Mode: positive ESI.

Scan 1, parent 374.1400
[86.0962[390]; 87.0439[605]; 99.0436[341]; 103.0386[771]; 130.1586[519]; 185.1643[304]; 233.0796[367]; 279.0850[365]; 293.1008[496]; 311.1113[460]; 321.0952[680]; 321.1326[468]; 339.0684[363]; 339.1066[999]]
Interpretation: Low-mass fragments fit 130.1586 C8H20N+, 103.0386 C4H7O3+, 99.0436 C5H7O2+, 87.0439 C4H7O2+, 86.0962 C5H12N+. No formula scored well. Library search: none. Observed at 3.1 min.

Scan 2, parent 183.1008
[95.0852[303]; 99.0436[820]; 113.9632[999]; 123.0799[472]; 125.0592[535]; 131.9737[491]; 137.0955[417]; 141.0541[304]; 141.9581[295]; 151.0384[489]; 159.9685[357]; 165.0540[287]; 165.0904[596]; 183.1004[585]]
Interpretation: C10H15O3+; most likely C10H14O3 as [M+H]+. No structure assigned. (p = 0.81). Observed at 3.1 min.
Peak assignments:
95.0852 C7H11+
99.0436 C5H7O2+
123.0799 C8H11O+
125.0592 C7H9O2+
137.0955 C9H13O+
141.0541 C7H9O3+
165.0904 C10H13O2+
183.1004 precursor

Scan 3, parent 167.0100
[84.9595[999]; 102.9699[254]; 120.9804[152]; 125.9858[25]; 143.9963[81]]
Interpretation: Probably not a sample metabolite as such: calcium adduct ion, CaC3H8N2O2Na+. (p = 0.86). Observed at 2.2 min.

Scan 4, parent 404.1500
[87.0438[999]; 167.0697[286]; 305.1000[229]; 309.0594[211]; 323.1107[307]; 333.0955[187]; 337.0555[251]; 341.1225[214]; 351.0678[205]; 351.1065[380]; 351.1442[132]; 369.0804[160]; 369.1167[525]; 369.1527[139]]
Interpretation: Low-mass fragments fit 167.0697 C9H11O3+, 87.0438 C4H7O2+. No formula scored well. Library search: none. Observed at 3.1 min.

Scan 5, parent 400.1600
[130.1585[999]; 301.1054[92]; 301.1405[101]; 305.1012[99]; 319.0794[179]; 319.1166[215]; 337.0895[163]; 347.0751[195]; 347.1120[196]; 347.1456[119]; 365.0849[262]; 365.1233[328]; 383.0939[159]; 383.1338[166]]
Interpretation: Losses from the precursor: NH3 to 383.1338, H2O + NH3 to 365.1233. Low-mass fragments fit 130.1585 C8H20N+. No formula scored well. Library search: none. Observed at 3.0 min.

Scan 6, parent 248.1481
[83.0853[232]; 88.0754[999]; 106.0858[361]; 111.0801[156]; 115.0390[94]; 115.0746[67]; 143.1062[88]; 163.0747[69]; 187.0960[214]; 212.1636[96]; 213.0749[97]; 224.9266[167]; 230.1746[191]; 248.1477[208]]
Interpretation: Ion formula probably C11H22NO5+. The call may need more than this one scan. (p = 0.54). Observed at 2.3 min.
Peak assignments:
83.0853 C6H11+
111.0801 C7H11O+
115.0390 C5H7O3+
115.0746 C6H11O2+
143.1062 C8H15O2+
163.0747 C10H11O2+
187.0960 C9H15O4+
248.1477 precursor

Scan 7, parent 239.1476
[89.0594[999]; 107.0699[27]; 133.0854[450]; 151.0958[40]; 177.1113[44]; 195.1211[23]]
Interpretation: [M+H]+ of C10H22O6, probably pentaethylene glycol, OCCOCCOCCOCCOCCO. Likely class: Organooxygen compounds. (p = 0.90). Observed at 2.2 min.
Peak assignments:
89.0594 C4H9O2+ (piece *CCOCCO)
133.0854 C6H13O3+ (piece *CCOCCOCCO)
177.1113 C8H17O4+ (piece *CCOCCOCCOCCO)
Structure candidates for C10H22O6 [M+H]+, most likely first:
pentaethylene glycol, OCCOCCOCCOCCOCCO 0.90
none of these 0.10

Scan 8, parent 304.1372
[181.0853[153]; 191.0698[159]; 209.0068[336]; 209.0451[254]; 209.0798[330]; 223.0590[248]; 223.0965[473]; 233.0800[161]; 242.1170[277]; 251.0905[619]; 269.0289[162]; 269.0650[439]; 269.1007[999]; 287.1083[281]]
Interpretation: C13H22NO7+; most likely C13H18O7 as [M+NH4]+. No structure assigned. (p = 0.81). Observed at 2.7 min.
Peak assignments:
181.0853 C10H13O3+
191.0698 C11H11O3+
209.0798 C11H13O4+
223.0590 C11H11O5+
223.0965 C12H15O4+
233.0800 C13H13O4+
251.0905 C13H15O5+
269.1007 C13H17O6+

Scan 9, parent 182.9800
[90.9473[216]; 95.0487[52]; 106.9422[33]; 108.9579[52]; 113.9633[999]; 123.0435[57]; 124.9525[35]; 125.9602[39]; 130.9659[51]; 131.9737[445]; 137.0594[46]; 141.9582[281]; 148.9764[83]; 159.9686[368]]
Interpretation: Likely inorganic or metal-containing ion. (p = 0.80). Observed at 2.2 min.

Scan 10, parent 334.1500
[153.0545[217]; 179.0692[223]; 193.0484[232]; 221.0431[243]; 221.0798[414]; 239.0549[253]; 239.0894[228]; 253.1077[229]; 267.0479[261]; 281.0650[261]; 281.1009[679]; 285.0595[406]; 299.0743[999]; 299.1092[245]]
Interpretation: Likely metal adduct ion. (p = 0.65). Observed at 2.2 min.

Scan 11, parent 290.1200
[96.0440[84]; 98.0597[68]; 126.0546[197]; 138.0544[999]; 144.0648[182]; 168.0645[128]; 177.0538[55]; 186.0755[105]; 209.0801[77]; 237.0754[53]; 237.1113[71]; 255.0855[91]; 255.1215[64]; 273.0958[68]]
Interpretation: Low-mass fragments fit 138.0544 C7H8NO2+, 126.0546 C6H8NO2+, 98.0597 C5H8NO+, 96.0440 C5H6NO+. Tentative formulas, best first: C10H21NNaO7+ (score 0.14, explains 63%); C16H20NO2S+ (score 0.09, explains 39%). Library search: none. Observed at 2.6 min.

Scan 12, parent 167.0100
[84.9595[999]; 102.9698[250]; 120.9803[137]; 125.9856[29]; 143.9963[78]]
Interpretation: Probably not a sample metabolite as such: calcium adduct ion, CaC3H8N2O2Na+. (p = 0.86). Observed at 2.8 min.

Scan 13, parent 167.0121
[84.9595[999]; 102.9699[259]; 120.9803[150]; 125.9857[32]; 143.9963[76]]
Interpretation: Likely inorganic or metal-containing ion. (p = 0.80). Observed at 2.6 min.

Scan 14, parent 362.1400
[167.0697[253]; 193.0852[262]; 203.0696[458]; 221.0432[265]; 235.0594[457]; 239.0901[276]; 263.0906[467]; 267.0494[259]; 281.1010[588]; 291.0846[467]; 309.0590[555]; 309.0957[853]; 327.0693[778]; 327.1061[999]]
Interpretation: Low-mass fragments fit 167.0697 C9H11O3+. No formula scored well. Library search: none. Observed at 2.5 min.

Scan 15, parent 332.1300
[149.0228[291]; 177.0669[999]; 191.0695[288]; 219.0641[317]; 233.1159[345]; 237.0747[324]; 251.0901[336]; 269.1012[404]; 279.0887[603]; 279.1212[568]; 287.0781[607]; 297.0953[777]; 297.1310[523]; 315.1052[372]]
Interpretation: No formula scored well. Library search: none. Observed at 3.1 min.

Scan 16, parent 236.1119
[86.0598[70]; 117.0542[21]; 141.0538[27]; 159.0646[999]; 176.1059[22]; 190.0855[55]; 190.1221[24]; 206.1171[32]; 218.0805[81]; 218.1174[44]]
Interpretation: [M+NH4]+ of C9H14O6, probably triacetin, CC(=O)OCC(COC(C)=O)OC(C)=O. (p = 0.80). Observed at 2.2 min.
Peak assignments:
159.0646 C7H11O4+
Structure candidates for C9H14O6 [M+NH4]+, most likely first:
triacetin, CC(=O)OCC(COC(C)=O)OC(C)=O 0.80
1,1-diacetyloxypropan-2-yl acetate, CC(=O)OC(C)C(OC(C)=O)OC(C)=O 0.04
none of these 0.16

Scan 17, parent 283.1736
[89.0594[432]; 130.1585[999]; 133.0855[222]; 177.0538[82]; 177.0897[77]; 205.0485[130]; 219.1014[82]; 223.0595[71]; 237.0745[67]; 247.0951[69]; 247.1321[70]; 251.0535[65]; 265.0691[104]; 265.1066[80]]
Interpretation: Ion formula probably C12H27O7+. Observed at 3.0 min.

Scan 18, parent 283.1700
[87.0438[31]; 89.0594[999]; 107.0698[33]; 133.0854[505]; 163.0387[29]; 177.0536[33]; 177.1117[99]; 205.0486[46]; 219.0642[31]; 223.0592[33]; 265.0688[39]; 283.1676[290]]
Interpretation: Low-mass fragments fit 133.0854 C6H13O3+, 89.0594 C4H9O2+. No formula scored well. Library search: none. Observed at 2.5 min.

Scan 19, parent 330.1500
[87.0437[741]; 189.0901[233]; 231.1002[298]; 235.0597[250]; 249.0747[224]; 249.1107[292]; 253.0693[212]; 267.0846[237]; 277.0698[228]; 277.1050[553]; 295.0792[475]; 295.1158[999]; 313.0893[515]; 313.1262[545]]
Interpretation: Low-mass fragments fit 87.0437 C4H7O2+. No formula scored well. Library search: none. Observed at 3.1 min.

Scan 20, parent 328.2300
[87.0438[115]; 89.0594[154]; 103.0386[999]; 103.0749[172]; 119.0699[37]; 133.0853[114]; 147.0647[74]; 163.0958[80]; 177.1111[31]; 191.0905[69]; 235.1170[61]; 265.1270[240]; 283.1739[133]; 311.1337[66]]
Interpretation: C14H34NO7+; most likely C14H30O7 as [M+NH4]+. No structure assigned. Likely class: Organooxygen compounds. (p = 0.87). Observed at 2.8 min.
Peak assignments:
87.0438 C4H7O2+
89.0594 C4H9O2+
103.0386 C4H7O3+
103.0749 C5H11O2+
133.0853 C6H13O3+
147.0647 C6H11O4+
163.0958 C7H15O4+
283.1739 C12H27O7+

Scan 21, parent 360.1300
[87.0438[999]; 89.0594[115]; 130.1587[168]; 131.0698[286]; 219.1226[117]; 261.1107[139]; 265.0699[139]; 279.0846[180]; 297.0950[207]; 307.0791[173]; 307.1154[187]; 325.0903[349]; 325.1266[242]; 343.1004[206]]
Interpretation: Low-mass fragments fit 131.0698 C6H11O3+, 130.1587 C8H20N+, 89.0594 C4H9O2+, 87.0438 C4H7O2+. No formula scored well. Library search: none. Observed at 2.8 min.

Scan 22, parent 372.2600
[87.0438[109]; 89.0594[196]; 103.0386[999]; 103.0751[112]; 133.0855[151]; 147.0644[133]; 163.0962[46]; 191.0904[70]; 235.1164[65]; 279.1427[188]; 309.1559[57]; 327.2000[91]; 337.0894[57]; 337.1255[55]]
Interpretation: Low-mass fragments fit 133.0855 C6H13O3+, 103.0751 C5H11O2+, 103.0386 C4H7O3+, 89.0594 C4H9O2+, 87.0438 C4H7O2+. No formula scored well. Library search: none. Observed at 3.1 min.

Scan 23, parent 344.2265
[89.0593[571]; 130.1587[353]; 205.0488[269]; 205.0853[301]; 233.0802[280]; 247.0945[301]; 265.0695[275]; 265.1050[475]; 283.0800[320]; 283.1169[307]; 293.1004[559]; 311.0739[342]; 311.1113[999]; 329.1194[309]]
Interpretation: Ion formula C14H34NO8+; adduct and structure open. A better scan would help confirm this. Much of the strong signal is not assigned to this ion. Observed at 3.0 min.

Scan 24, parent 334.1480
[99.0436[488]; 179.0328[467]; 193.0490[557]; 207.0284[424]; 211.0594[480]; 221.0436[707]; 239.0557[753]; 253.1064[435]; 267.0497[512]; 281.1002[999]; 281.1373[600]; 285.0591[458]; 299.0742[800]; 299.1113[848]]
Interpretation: Likely metal adduct ion. (p = 0.65). Observed at 3.1 min.

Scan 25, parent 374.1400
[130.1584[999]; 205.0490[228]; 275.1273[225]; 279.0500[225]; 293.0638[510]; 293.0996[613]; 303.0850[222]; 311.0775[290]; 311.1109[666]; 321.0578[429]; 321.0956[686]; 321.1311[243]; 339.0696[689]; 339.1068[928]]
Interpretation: Low-mass fragments fit 130.1584 C8H20N+. No formula scored well. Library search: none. Observed at 2.7 min.

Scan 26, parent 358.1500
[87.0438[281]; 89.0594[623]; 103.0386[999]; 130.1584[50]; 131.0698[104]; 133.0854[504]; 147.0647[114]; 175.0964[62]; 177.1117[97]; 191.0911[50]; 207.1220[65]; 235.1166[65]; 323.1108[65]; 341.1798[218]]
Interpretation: Low-mass fragments fit 147.0647 C6H11O4+, 133.0854 C6H13O3+, 131.0698 C6H11O3+, 103.0386 C4H7O3+, 89.0594 C4H9O2+, 87.0438 C4H7O2+. No formula scored well. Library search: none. Observed at 3.1 min.

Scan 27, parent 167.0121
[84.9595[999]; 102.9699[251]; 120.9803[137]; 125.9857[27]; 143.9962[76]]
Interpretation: Likely inorganic or metal-containing ion. (p = 0.80). Observed at 2.1 min.

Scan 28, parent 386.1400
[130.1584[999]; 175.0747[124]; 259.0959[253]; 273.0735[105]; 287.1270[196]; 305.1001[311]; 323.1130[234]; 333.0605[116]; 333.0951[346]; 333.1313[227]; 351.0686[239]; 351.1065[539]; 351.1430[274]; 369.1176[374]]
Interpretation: Low-mass fragments fit 130.1584 C8H20N+. No formula scored well. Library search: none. Observed at 3.0 min.

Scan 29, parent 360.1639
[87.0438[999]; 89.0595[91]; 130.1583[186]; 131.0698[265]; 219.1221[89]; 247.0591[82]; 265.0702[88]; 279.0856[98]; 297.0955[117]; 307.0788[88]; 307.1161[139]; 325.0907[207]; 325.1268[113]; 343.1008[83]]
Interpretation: C16H26NO8+; most likely C16H22O8 as [M+NH4]+. No structure assigned. (p = 0.70). Observed at 3.0 min.
Peak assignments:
87.0438 C4H7O2+
89.0595 C4H9O2+
131.0698 C6H11O3+
219.1221 C10H19O5+
247.0591 C13H11O5+
265.0702 C13H13O6+
279.0856 C14H15O6+
297.0955 C14H17O7+
307.1161 C16H19O6+
325.1268 C16H21O7+

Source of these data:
Source given for the study: environmental samples
Instrument: Q Exactive
Extract: solid phase extraction (PPL), methanol
Material: soil dissolved organic matter
Method: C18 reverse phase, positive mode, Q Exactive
Data set: Soil DOM
